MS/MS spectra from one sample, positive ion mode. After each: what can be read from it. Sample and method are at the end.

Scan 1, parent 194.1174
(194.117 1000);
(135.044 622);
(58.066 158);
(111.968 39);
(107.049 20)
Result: [M]+ of C11H16NO2; best candidate, uncertain: (4-carboxyphenyl)methyl-trimethylazanium, C[N+](C)(C)Cc1ccc(C(=O)O)cc1. Confidence 0.58. RT 7.3 min.
Peak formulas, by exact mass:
194.117 precursor
135.044 C8H7O2+ loss of C3H9N
58.066 C3H8N+ loss of C8H8O2
Chance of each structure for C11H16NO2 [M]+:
(4-carboxyphenyl)methyl-trimethylazanium, C[N+](C)(C)Cc1ccc(C(=O)O)cc1 (58%)
(3-carboxyphenyl)methyl-trimethylazanium, C[N+](C)(C)Cc1cccc(C(=O)O)c1 (6%)
not listed (36%)

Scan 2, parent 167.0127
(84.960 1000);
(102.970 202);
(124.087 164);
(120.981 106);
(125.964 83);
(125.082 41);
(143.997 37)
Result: Reads as calcium adduct ion (CaC5H7N2O2+). Confidence 0.86. RT 7.3 min.

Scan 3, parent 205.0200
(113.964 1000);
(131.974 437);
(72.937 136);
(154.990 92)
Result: Likely inorganic or metal-containing ion. Confidence 0.80. RT 7.3 min.

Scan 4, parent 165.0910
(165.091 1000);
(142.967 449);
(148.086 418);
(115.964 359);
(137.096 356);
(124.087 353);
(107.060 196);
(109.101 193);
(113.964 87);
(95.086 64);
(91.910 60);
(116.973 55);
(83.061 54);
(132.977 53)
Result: Composition C10H13O2+; not identified further. RT 7.4 min.

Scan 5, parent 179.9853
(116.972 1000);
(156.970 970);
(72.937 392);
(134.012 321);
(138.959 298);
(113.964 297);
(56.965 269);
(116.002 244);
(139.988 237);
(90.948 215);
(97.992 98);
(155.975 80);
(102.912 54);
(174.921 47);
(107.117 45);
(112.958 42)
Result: Reads as iron adduct ion (FeC5H6N3O+). Confidence 0.94. RT 7.4 min.

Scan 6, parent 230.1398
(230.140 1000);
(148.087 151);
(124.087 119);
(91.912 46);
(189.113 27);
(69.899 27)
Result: Ion formula probably C12H16N5+. Confidence 0.79. RT 7.4 min.
Peak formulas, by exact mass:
230.140 precursor
189.113 C10H13N4+ loss of C2H3N
148.087 C8H10N3+ loss of C4H6N2
124.087 C6H10N3+ loss of C6H6N2

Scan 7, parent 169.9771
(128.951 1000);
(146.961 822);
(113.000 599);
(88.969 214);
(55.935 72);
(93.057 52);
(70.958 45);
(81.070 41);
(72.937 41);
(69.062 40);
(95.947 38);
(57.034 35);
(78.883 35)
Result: Likely inorganic or metal-containing ion. Confidence 0.80. RT 7.5 min.

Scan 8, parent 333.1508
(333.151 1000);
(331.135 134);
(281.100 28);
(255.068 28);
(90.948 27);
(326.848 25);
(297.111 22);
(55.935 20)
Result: Tentative formulas, best first: C19H25O3S+ (41% of fragment height). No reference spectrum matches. RT 7.5 min.

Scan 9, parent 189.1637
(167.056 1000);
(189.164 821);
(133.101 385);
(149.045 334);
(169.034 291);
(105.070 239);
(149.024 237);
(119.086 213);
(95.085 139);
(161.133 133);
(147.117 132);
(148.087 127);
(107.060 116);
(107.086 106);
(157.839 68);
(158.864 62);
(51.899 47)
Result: Likely siloxane background ion. Confidence 0.95. RT 7.6 min.

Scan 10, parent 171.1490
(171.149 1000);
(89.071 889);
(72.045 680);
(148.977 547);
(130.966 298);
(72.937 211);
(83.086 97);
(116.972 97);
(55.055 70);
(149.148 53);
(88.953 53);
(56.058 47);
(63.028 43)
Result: [M+H]+ of C9H18N2O; best candidate, uncertain: 3-Cyclohexyl-1,1-dimethylurea, CN(C)C(=O)NC1CCCCC1. Confidence 0.58. RT 7.6 min.
Peak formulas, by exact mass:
171.149 precursor
89.071 C3H9N2O+ loss of C6H10
83.086 C6H11+ loss of C3H8N2O
72.045 C3H6NO+ loss of C6H13N
55.055 C4H7+ loss of C5H12N2O
Chance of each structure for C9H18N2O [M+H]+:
3-Cyclohexyl-1,1-dimethylurea, CN(C)C(=O)NC1CCCCC1 (58%)
not listed (42%)

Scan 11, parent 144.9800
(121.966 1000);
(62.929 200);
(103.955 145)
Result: Likely inorganic or metal-containing ion. A better scan would help confirm this. Confidence 0.78. RT 7.6 min.

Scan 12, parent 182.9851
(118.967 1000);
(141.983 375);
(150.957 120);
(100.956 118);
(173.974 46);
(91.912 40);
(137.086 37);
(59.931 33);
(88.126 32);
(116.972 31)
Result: Likely inorganic or metal-containing ion. Confidence 0.80. RT 7.8 min.

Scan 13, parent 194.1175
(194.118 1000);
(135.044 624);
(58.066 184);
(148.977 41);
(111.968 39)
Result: [M]+ of C11H16NO2; best candidate, uncertain: (4-carboxyphenyl)methyl-trimethylazanium, C[N+](C)(C)Cc1ccc(C(=O)O)cc1. Confidence 0.58. RT 7.8 min.
Peak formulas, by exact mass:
194.118 precursor
135.044 C8H7O2+ loss of C3H9N
58.066 C3H8N+ loss of C8H8O2
Chance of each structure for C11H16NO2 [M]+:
(4-carboxyphenyl)methyl-trimethylazanium, C[N+](C)(C)Cc1ccc(C(=O)O)cc1 (58%)
(3-carboxyphenyl)methyl-trimethylazanium, C[N+](C)(C)Cc1cccc(C(=O)O)c1 (6%)
not listed (36%)

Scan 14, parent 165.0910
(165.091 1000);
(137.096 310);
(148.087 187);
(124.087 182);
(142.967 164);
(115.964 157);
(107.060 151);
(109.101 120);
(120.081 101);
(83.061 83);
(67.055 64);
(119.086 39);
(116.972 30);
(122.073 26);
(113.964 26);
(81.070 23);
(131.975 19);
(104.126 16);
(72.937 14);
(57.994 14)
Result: Precursor loses CO to 137.096, CH2O2 to 119.086. Low-mass fragments fit 148.087 C8H10N3+, 137.096 C9H13O+, 124.087 C6H10N3+, 120.081 C8H10N+, 119.086 C9H11+, 109.101 C8H13+, 107.060 C6H7N2+, 81.070 C6H9+, 67.055 C5H7+. Formula: undetermined. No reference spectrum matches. RT 7.9 min.

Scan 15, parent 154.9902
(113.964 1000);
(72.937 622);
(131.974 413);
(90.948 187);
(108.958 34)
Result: Likely inorganic or metal-containing ion. Confidence 0.80. RT 7.9 min.

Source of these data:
Organism or sample type: Mus musculus
Mass spectrometer: Q Exactive
Study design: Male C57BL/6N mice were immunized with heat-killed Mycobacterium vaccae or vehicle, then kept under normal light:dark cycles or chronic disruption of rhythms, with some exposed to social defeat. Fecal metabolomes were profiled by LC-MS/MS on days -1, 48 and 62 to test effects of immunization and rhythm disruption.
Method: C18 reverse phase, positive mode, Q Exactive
Strain: C57BL/6N
Latitude and longitude as deposited: 40.10 N, 107.25 W
Setting: chronic disruption of rhythms
Material: feces
Time: day -1
Social defeat: SD
Treatment: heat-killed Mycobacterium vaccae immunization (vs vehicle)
Title: ONR Primary - Stool
Keywords: GNPS, stool, sleep, metabolomics
Accession: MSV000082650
